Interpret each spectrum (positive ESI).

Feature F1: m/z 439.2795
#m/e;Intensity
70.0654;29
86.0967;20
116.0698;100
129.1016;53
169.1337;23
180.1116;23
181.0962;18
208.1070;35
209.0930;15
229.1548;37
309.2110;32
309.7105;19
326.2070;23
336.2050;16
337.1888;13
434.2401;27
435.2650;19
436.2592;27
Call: Small ions: 116.0698 C5H10NO2+, 86.0967 C5H12N+, 70.0654 C4H8N+. RT = 227 s

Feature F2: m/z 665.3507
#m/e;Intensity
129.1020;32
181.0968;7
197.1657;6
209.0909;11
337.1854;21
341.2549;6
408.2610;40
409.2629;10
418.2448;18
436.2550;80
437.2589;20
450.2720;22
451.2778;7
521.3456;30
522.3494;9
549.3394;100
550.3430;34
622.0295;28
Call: Likely formula C31H48N6O10 ([M+H]+, ion C31H49N6O10+). Likely class: Carboxylic acids and derivatives. A better scan would help confirm this. Estimated probability 0.91. RT = 227 s.
Structure candidates for C31H48N6O10 [M+H]+, most likely first: CC(C)CC(NC(=O)C(CCC(N)=O)NC(=O)C(CCC(=O)O)NC(=O)C(CC(C)C)NC(=O)C(N)Cc1ccc(O)cc1)C(=O)O (in silico) 0.06; CCC(C)C(NC(=O)C(CCC(N)=O)NC(=O)C(CCC(=O)O)NC(=O)C(CC(C)C)NC(=O)C(N)Cc1ccc(O)cc1)C(=O)O (in silico) 0.04; other 0.90
Peak formulas, by exact mass: 341.2549: C17H33N4O3+; 209.0909: C10H13N2O3+; 197.1657: C11H21N2O+; 181.0968: C9H13N2O2+; 129.1020: C6H13N2O+

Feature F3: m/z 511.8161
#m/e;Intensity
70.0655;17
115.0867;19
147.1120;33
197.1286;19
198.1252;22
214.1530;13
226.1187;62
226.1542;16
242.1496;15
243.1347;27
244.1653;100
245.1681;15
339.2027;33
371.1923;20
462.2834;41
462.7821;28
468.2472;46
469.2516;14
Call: Small ions: 147.1120 C6H15N2O2+, 115.0867 C5H11N2O+, 70.0655 C4H8N+. RT = 233 s

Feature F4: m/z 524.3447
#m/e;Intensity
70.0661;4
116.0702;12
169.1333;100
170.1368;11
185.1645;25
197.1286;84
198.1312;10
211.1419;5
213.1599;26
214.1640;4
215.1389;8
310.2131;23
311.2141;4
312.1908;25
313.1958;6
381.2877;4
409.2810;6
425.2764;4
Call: [M+H]+ of C26H45N5O6; a weak lead is CC(C)CC(NC(=O)C(N)C(C)C)C(=O)N1CCCC1C(=O)NC(C(=O)N1CCCC1C(=O)O)C(C)C or something close to it. Likely class: Polypeptides. Estimated probability 0.59. RT = 233 s.
Structure candidates for C26H45N5O6 [M+H]+, most likely first: CC(C)CC(NC(=O)C(N)C(C)C)C(=O)N1CCCC1C(=O)NC(C(=O)N1CCCC1C(=O)O)C(C)C 0.59; CCC(C)C(NC(=O)C(N)C(C)C)C(=O)N1CCCC1C(=O)NC(C(=O)N1CCCC1C(=O)O)C(C)C (in silico) 0.03; other 0.38
Peak formulas, by exact mass: 409.2810: C21H37N4O4+; 312.1908: C15H26N3O4+; 310.2131: C16H28N3O3+; 215.1389: C10H19N2O3+; 213.1599: C11H21N2O2+; 197.1286: C10H17N2O2+; 185.1645: C10H21N2O+; 169.1333: C9H17N2O+; 116.0702: C5H10NO2+

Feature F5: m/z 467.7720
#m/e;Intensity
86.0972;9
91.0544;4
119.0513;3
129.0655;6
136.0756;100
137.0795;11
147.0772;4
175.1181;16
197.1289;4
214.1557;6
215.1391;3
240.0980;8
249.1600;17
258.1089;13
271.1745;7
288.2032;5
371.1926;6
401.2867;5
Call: Small ions: 129.0655 C5H9N2O2+, 86.0972 C5H12N+. RT = 236 s

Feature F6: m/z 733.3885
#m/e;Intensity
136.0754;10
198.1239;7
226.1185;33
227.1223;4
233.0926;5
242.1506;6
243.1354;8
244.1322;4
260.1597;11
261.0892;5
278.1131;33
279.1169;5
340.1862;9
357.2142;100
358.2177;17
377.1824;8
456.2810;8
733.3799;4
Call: [M+H]+ of C34H52N8O10; a weak lead is CCC(C)C(NC(=O)C1CCCN1C(=O)C(Cc1ccc(O)cc1)NC(=O)C(CC(N)=O)NC(=O)C(N)CCC(N)=O)C(=O)NC(C(=O)O)C(C)C or something close to it. Likely class: Carboxylic acids and derivatives. Estimated probability 0.50. RT = 237 s.
Peak formulas, by exact mass: 733.3799: C34H53N8O10+ precursor; 260.1597: C11H22N3O4+; 243.1354: C12H15N6+; 242.1506: C11H20N3O3+; 233.0926: C12H13N2O3+; 226.1185: C10H16N3O3+; 198.1239: C9H16N3O2+; 136.0754: C8H10NO+

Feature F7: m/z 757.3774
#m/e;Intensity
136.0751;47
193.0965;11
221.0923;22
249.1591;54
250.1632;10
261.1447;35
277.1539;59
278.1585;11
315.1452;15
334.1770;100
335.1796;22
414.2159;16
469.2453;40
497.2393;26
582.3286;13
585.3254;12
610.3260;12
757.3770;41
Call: [M+H]+ of C37H52N6O11; a weak lead is CC(C)CC(NC(=O)C(N)Cc1ccc(O)cc1)C(=O)NCC(=O)NC(Cc1ccc(O)cc1)C(=O)NC(CC(C)C)C(=O)NC(CCC(=O)O)C(=O)O or something close to it. Likely class: Polypeptides. Estimated probability 0.67. RT = 240 s.
Structure candidates for C37H52N6O11 [M+H]+, most likely first: CC(C)CC(NC(=O)C(N)Cc1ccc(O)cc1)C(=O)NCC(=O)NC(Cc1ccc(O)cc1)C(=O)NC(CC(C)C)C(=O)NC(CCC(=O)O)C(=O)O 0.67; other 0.33
Peak formulas, by exact mass: 757.3770: C37H53N6O11+ precursor; 334.1770: C17H24N3O4+; 277.1539: C15H21N2O3+; 249.1591: C14H21N2O2+; 221.0923: C11H13N2O3+; 193.0965: C10H13N2O2+; 136.0751: C8H10NO+

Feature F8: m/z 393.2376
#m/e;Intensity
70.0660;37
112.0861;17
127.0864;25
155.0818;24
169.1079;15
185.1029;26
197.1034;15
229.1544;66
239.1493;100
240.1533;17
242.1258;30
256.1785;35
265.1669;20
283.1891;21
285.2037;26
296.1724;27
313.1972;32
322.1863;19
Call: Small ions: 112.0861 C5H10N3+, 70.0660 C4H8N+. RT = 243 s

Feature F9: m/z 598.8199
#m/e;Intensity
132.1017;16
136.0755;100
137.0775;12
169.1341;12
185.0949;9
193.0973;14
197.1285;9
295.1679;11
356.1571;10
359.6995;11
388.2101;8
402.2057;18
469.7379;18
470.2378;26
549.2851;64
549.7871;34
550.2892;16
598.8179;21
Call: Small ions: 169.1341 C9H17N2O+. RT = 245 s

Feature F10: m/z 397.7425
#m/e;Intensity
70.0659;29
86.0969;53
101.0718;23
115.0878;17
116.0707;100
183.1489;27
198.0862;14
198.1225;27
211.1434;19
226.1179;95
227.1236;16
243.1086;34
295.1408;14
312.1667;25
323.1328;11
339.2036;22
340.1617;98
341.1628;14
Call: Small ions: 116.0707 C5H10NO2+, 101.0718 C4H9N2O+, 86.0969 C5H12N+, 70.0659 C4H8N+. RT = 249 s

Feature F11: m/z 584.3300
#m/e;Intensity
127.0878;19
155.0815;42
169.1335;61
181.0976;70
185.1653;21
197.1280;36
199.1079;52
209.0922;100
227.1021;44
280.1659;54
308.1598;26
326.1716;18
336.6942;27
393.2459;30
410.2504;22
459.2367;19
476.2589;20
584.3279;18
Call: Not annotated. RT = 250 s

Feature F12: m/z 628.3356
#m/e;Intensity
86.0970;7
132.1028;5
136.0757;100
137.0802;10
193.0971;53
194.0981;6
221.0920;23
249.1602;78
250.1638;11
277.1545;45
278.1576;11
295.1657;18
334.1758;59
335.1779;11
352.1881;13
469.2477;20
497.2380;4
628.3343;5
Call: [M+H]+ of C32H45N5O8; a weak lead is CC(C)CC(NC(=O)C(Cc1ccc(O)cc1)NC(=O)CNC(=O)C(CC(C)C)NC(=O)C(N)Cc1ccc(O)cc1)C(=O)O or something close to it. Likely class: Polypeptides. Estimated probability 0.52. RT = 250 s.
Structure candidates for C32H45N5O8 [M+H]+, most likely first: CC(C)CC(NC(=O)C(Cc1ccc(O)cc1)NC(=O)CNC(=O)C(CC(C)C)NC(=O)C(N)Cc1ccc(O)cc1)C(=O)O 0.41; CCC(C)C(NC(=O)C(N)Cc1ccc(O)cc1)C(=O)NCC(=O)NC(Cc1ccc(O)cc1)C(=O)NC(CC(C)C)C(=O)O (in silico) 0.05; other 0.54
Peak formulas, by exact mass: 628.3343: C32H46N5O8+ precursor; 497.2380: C26H33N4O6+; 469.2477: C30H33N2O3+; 334.1758: C17H24N3O4+; 295.1657: C15H23N2O4+; 277.1545: C15H21N2O3+; 249.1602: C14H21N2O2+; 221.0920: C11H13N2O3+; 193.0971: C10H13N2O2+; 136.0757: C8H10NO+; 132.1028: C6H14NO2+; 86.0970: C5H12N+

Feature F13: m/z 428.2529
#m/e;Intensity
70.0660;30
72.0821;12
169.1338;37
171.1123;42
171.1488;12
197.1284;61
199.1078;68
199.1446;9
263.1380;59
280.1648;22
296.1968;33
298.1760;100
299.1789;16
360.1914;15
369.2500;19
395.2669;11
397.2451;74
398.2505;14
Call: Losses from the precursor: C5H8 to 360.1914. Small ions: 169.1338 C9H17N2O+, 70.0660 C4H8N+. RT = 267 s

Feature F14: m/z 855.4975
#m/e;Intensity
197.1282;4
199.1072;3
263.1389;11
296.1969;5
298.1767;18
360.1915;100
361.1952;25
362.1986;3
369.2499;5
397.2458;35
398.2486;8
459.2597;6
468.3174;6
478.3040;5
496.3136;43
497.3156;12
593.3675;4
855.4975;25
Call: [M+H]+ of C43H66N8O10; a weak lead is CC(C)C(NC(=O)C(NC(=O)C1CCCN1C(=O)C(N)C(C)O)C(C)C)C(=O)NC(C(=O)N1CCCC1C(=O)N1CCCC1C(=O)NC(Cc1ccccc1)C(=O)O)C(C)C or something close to it. Likely class: Polypeptides. Estimated probability 0.60. RT = 268 s.
Structure candidates for C43H66N8O10 [M+H]+, most likely first: CC(C)C(NC(=O)C(NC(=O)C1CCCN1C(=O)C(N)C(C)O)C(C)C)C(=O)NC(C(=O)N1CCCC1C(=O)N1CCCC1C(=O)NC(Cc1ccccc1)C(=O)O)C(C)C 0.60; other 0.40
Peak formulas, by exact mass: 855.4975: C43H67N8O10+ precursor; 296.1969: C15H26N3O3+; 263.1389: C14H19N2O3+

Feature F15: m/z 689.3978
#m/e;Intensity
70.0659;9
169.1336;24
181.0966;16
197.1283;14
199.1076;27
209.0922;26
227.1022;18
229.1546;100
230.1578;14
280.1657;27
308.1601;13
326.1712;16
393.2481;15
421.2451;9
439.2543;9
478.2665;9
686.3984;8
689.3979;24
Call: Small ions: 70.0659 C4H8N+. RT = 272 s

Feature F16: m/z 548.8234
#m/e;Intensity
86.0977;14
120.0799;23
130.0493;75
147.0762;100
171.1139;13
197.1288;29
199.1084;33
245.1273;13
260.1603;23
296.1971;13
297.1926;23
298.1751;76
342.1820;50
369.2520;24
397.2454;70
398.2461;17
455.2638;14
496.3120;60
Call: Small ions: 147.0762 C5H11N2O3+, 130.0493 C5H8NO3+, 120.0799 C8H10N+. RT = 281 s

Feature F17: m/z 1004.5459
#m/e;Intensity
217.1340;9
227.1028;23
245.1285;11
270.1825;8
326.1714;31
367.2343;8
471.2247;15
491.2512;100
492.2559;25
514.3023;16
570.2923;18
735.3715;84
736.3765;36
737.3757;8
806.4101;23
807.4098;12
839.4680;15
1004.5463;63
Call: Tentative composition C51H74N9O12+. Estimated probability 0.58. RT = 286 s.
Peak formulas, by exact mass: 1004.5463: C51H74N9O12+ precursor; 245.1285: C14H17N2O2+; 217.1340: C13H17N2O+

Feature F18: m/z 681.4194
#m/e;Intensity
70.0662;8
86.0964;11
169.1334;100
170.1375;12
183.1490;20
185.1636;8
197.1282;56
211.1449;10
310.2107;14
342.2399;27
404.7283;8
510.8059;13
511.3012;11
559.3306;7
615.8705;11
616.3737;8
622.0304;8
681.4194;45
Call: Tentative composition C33H57N6O9+. Estimated probability 0.58. RT = 287 s.
Peak formulas, by exact mass: 681.4194: C33H57N6O9+ precursor; 616.3737: C32H50N5O7+; 559.3306: C26H47N4O9+; 511.3012: C26H43N2O8+; 211.1449: C11H19N2O2+; 197.1282: C10H17N2O2+; 183.1490: C10H19N2O+; 169.1334: C9H17N2O+; 86.0964: C5H12N+

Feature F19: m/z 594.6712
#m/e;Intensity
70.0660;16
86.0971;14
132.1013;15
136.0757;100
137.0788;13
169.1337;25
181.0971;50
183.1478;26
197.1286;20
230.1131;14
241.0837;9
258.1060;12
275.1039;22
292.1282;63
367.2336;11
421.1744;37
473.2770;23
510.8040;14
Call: Small ions: 169.1337 C9H17N2O+, 86.0971 C5H12N+, 70.0660 C4H8N+. RT = 289 s

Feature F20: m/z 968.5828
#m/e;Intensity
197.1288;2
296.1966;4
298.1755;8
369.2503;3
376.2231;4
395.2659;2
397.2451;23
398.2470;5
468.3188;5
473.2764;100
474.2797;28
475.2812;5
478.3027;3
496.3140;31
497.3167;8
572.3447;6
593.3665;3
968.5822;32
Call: [M+H]+ of C49H77N9O11; a weak lead is CC(C)CC(NC(=O)C(Cc1ccccc1)NC(=O)C1CCCN1C(=O)C1CCCN1C(=O)C(NC(=O)C(NC(=O)C(NC(=O)C1CCCN1C(=O)C(N)C(C)O)C(C)C)C(C)C)C(C)C)C(=O)O or something close to it. Likely class: Polypeptides. Estimated probability 0.51. RT = 292 s.
Structure candidates for C49H77N9O11 [M+H]+, most likely first: CC(C)CC(NC(=O)C(Cc1ccccc1)NC(=O)C1CCCN1C(=O)C1CCCN1C(=O)C(NC(=O)C(NC(=O)C(NC(=O)C1CCCN1C(=O)C(N)C(C)O)C(C)C)C(C)C)C(C)C)C(=O)O 0.38; other 0.62

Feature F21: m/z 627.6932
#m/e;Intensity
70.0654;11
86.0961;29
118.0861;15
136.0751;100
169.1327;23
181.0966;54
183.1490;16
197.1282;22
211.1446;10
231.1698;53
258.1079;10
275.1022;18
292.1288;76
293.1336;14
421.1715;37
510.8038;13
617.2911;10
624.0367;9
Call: Small ions: 118.0861 C5H12NO2+, 86.0961 C5H12N+, 70.0654 C4H8N+. RT = 294 s

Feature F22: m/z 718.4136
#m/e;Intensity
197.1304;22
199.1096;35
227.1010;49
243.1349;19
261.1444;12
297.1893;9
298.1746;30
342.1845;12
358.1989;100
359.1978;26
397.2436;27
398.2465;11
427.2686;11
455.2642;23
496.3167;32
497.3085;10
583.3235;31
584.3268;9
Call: Candidate ion formulas, none certain: C37H61NNaO11+ 0.08. RT = 297 s

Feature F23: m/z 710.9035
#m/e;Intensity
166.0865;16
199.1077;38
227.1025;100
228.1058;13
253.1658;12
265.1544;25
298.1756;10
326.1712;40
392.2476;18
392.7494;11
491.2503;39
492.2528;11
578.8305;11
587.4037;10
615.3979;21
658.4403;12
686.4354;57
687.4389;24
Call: Unknown. RT = 298 s

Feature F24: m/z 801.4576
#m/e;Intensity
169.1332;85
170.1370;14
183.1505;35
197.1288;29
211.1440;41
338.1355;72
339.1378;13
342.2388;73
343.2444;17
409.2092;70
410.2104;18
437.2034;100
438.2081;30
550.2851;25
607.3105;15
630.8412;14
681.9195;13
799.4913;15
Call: No annotation. RT = 304 s

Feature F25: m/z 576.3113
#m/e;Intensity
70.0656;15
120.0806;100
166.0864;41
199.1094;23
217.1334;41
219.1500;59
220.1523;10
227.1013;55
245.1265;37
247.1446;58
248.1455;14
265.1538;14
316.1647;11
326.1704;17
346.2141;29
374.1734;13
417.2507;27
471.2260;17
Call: Small ions: 120.0806 C8H10N+, 70.0656 C4H8N+. RT = 305 s

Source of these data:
Source given for the study: food metagenome
MS platform: maXis
Study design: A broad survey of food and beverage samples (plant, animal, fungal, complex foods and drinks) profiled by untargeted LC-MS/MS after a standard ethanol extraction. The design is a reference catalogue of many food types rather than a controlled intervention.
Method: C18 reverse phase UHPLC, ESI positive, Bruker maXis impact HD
Setting: solid material, frozen
Extract: ethanol-water (19:1)
Material: Cheese_sheep_hard
Title: GFOP - Food - Beverage - Data set 1
